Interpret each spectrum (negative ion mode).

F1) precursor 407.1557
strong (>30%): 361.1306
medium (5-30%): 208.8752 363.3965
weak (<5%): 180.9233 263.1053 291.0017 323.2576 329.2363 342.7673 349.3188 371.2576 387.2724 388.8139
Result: Best ion formula, uncertain: C17H27O11-. A better scan would help confirm this. Some main peaks are unassigned, so the spectrum may be mixed. tR 28.4 min. Collision energy 35.

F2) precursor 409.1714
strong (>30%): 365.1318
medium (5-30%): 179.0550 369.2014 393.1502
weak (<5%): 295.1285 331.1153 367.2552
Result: Best ion formula, uncertain: C17H29O11-. A better scan would help confirm this. Some main peaks are unassigned, so the spectrum may be mixed. tR 28.4 min. Collision energy 35.

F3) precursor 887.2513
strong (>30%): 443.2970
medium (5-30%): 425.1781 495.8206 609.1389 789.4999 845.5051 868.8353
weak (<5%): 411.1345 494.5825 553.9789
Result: Best ion formula, uncertain: C31H51O29-. tR 27.9 min. Collision energy 35.

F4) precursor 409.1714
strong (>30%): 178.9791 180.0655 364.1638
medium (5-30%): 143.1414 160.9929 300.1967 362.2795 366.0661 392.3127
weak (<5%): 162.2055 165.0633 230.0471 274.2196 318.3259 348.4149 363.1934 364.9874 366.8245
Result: Best ion formula, uncertain: C17H29O11-. A better scan would help confirm this. Some main peaks are unassigned, so the spectrum may be mixed. tR 28.3 min. Collision energy 35.

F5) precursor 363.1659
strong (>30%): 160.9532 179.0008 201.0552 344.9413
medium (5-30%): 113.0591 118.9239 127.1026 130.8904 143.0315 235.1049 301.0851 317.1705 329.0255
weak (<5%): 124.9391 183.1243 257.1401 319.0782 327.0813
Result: Best ion formula, uncertain: C16H27O9-. Another ion of the same compound would help confirm this. Some main peaks are unassigned, so the spectrum may be mixed. tR 28.8 min. Collision energy 35.

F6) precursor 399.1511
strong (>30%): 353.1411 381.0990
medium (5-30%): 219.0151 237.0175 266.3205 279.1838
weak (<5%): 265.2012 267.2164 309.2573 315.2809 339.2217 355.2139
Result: Best ion formula, uncertain: C15H27O12-. tR 28.8 min. Collision energy 35.

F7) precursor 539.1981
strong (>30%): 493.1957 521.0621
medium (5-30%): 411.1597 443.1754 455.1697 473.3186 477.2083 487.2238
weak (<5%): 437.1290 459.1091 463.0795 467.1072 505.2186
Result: Best ion formula, uncertain: C22H35O15-. A better scan would help confirm this. tR 28.4 min. Collision energy 35.

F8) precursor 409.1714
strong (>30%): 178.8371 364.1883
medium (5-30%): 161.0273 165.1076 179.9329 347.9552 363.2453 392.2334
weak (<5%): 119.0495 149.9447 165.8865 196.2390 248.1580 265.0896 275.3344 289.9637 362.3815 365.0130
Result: Best ion formula, uncertain: C17H29O11-. A better scan would help confirm this. Some main peaks are unassigned, so the spectrum may be mixed. tR 28.6 min. Collision energy 35.

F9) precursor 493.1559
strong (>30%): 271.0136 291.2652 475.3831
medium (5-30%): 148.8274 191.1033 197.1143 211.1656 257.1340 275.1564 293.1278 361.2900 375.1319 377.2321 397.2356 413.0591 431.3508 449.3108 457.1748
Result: Best ion formula, uncertain: C20H29O14-. A better scan would help confirm this. Some main peaks are unassigned, so the spectrum may be mixed. tR 28.7 min. Collision energy 35.

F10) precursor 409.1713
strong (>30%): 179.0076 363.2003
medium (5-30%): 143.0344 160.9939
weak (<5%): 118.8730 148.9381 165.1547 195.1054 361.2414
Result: Best ion formula, uncertain: C17H29O11-. A better scan would help confirm this. Some main peaks are unassigned, so the spectrum may be mixed. tR 28.7 min. Collision energy 35.

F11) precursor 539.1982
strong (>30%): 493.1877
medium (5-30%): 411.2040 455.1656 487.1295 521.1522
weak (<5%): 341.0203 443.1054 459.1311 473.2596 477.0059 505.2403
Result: Best ion formula, uncertain: C22H35O15-. A better scan would help confirm this. tR 28.5 min. Collision energy 35.

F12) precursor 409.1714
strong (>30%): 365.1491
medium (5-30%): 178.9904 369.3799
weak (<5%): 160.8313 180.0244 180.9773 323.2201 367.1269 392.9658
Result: Best ion formula, uncertain: C17H29O11-. A better scan would help confirm this. Some main peaks are unassigned, so the spectrum may be mixed. tR 28.3 min. Collision energy 35.

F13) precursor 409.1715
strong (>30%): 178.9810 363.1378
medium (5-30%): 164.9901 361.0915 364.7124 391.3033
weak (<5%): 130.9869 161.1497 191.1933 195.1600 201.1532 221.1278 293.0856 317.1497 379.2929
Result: Best ion formula, uncertain: C17H29O11-. A better scan would help confirm this. Some main peaks are unassigned, so the spectrum may be mixed. tR 28.2 min. Collision energy 35.

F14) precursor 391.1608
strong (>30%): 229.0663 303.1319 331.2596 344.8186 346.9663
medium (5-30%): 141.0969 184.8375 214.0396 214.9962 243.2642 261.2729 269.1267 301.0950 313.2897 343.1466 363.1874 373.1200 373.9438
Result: The ion is C17H27O10-. Another ion of the same compound would help confirm this. Some main peaks are unassigned, so the spectrum may be mixed. tR 28.1 min. Collision energy 35.

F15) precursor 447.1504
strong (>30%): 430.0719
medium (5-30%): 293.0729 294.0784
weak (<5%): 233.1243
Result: Best ion formula, uncertain: C19H27O12-. Another ion of the same compound would help confirm this. Some main peaks are unassigned, so the spectrum may be mixed. tR 28.7 min. Collision energy 35.

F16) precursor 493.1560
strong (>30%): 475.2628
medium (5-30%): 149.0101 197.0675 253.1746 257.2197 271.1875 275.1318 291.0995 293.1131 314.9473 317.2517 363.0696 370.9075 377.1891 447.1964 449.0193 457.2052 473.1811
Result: Best ion formula, uncertain: C20H29O14-. A better scan would help confirm this. Some main peaks are unassigned, so the spectrum may be mixed. tR 28.7 min. Collision energy 35.

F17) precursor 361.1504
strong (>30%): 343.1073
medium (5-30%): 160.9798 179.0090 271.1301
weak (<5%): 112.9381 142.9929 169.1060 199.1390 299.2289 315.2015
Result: Best ion formula, uncertain: C16H25O9-. Another ion of the same compound would help confirm this. Some main peaks are unassigned, so the spectrum may be mixed. tR 28.5 min. Collision energy 35.

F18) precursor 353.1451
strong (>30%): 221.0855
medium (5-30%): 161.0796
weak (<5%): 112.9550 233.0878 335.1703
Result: Tentative formulas, best first: C18H26ClN2OS- (score 0.22, explains 56%). tR 28.8 min. Collision energy 35.

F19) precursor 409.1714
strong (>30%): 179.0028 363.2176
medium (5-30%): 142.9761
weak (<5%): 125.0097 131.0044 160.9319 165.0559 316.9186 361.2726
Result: Best ion formula, uncertain: C17H29O11-. A better scan would help confirm this. Some main peaks are unassigned, so the spectrum may be mixed. tR 28.3 min. Collision energy 35.

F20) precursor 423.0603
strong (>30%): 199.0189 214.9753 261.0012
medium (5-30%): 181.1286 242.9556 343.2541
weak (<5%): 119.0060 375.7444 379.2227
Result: Tentative formulas, best first: C15H21O10P2- (score 0.70, explains 68%). The first would be C15H22O10P2 as [M-H]-. tR 28.6 min. Collision energy 35.

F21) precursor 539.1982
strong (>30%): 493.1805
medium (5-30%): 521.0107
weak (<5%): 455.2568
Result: Tentative formulas, best first: C35H27N2O4- (score 0.16, explains 53%). tR 28.8 min. Collision energy 35.

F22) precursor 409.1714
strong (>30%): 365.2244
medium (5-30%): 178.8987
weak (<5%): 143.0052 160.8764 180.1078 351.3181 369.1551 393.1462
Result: Best ion formula, uncertain: C17H29O11-. A better scan would help confirm this. Some main peaks are unassigned, so the spectrum may be mixed. tR 28.3 min. Collision energy 35.

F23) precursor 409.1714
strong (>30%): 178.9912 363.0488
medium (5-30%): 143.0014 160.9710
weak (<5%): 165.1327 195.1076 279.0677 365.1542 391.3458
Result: Best ion formula, uncertain: C17H29O11-. A better scan would help confirm this. Some main peaks are unassigned, so the spectrum may be mixed. tR 28.7 min. Collision energy 35.

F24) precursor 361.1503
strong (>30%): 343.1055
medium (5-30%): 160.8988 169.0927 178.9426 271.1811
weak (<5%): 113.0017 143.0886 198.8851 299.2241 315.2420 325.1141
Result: Best ion formula, uncertain: C16H25O9-. Another ion of the same compound would help confirm this. Some main peaks are unassigned, so the spectrum may be mixed. tR 28.5 min. Collision energy 35.

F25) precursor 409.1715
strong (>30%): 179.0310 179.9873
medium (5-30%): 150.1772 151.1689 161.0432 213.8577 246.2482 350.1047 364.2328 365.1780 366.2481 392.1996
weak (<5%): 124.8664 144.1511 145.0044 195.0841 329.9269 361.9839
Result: Best ion formula, uncertain: C17H29O11-. A better scan would help confirm this. Some main peaks are unassigned, so the spectrum may be mixed. tR 28.5 min. Collision energy 35.

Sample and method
Listed for the study as a whole: Petroselinum crispum, blank sample
Mass spectrometer: LTQ-FT (Thermo Fisher Scientific)
Sample: tissue: shoot; organism: Petroselinum crispum; treatment: greenhouse grown, 15N labeled
Project: LC-MS analysis of parsley
Accession: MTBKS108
